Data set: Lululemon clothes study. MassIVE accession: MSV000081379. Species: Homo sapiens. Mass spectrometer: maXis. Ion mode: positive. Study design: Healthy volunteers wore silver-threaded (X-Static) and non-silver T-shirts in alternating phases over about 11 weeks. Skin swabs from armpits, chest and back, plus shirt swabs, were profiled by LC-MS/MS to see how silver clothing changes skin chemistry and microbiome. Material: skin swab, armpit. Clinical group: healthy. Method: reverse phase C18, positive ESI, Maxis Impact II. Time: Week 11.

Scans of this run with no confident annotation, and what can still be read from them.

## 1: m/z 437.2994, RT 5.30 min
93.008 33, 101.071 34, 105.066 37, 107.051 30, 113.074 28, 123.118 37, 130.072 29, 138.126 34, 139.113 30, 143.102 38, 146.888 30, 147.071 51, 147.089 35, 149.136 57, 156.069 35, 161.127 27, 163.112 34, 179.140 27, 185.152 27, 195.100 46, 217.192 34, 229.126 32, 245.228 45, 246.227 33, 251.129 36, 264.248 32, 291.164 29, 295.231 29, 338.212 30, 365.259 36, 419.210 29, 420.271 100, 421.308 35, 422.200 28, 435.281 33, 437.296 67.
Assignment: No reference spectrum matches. Formula: undetermined. Neutral losses: NH3 to 420.271. By mass alone: 139.113 C9H15O+, 123.118 C9H15+, 101.071 C4H9N2O+.

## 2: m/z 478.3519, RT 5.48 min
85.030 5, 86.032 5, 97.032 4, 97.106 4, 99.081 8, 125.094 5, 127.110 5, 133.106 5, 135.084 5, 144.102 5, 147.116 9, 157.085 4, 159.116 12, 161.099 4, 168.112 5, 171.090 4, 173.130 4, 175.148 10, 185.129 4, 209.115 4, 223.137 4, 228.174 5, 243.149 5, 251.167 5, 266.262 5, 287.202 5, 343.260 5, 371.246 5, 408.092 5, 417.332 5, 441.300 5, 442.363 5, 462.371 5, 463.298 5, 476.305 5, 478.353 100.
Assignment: Best ion formula, uncertain: C28H48NO5+. Confidence 0.58.
Peak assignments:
m/z 85.030 C4H5O2+
m/z 99.081 C6H11O+
m/z 125.094 C8H13O+
m/z 127.110 C8H15O+
m/z 144.102 C7H14NO2+
m/z 147.116 C11H15+
m/z 157.085 C8H13O3+
m/z 159.116 C12H15+
m/z 175.148 C13H19+
m/z 209.115 C12H17O3+
m/z 228.174 C16H22N+
m/z 287.202 C19H27O2+
m/z 343.260 C23H35O2+
m/z 417.332 C27H45O3+
m/z 478.353 C28H48NO5+ precursor

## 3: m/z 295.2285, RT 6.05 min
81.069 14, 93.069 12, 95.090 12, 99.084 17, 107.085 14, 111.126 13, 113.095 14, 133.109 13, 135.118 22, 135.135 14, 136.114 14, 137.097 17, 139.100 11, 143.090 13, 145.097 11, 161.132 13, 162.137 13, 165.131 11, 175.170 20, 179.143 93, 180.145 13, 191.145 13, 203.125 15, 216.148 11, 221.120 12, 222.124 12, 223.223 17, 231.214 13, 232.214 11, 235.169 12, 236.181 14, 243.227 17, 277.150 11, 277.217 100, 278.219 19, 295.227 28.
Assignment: Composition C18H31O3+; not identified further.

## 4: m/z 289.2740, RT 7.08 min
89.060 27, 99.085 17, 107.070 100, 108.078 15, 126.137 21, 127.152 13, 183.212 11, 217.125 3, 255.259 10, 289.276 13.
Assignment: Ion C17H37O3+, likely [M+H]+ of C17H36O3; structure open. This scan alone may not settle the call. Confidence 0.88.
Peak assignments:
m/z 107.070 C4H11O3+
m/z 183.212 C13H27+
m/z 289.276 C17H37O3+ precursor
Chance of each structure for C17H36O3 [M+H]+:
2-(2-tridecoxyethoxy)ethanol, CCCCCCCCCCCCCOCCOCCO 0.32
2-[2-(11-methyldodecoxy)ethoxy]ethanol, CC(C)CCCCCCCCCCOCCOCCO 0.03
not listed 0.65

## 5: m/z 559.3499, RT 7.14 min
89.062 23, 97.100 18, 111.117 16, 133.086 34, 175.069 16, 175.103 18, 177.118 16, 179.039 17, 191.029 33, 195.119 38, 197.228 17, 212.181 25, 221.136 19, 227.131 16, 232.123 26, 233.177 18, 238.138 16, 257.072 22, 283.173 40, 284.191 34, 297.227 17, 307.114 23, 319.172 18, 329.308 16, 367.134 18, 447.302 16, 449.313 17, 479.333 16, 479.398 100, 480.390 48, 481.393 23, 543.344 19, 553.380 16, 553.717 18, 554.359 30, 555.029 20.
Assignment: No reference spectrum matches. Formula: undetermined. Neutral losses: SO3 to 479.398. By mass alone: 111.117 C8H15+, 97.100 C7H13+, 89.062 C4H9O2+. Often a marker: 89.062 (polyethylene glycol unit); isomers are possible.

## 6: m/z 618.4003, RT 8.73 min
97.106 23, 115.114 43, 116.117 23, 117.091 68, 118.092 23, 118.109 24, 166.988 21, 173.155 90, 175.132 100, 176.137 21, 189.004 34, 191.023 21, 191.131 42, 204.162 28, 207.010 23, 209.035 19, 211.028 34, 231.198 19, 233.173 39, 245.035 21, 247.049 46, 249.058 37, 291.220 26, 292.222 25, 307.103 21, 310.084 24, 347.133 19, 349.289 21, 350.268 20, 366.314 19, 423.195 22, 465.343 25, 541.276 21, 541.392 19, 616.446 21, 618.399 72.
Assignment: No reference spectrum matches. Formula: undetermined. By mass alone: 116.117 C5H14N3+, 115.114 C7H15O+.
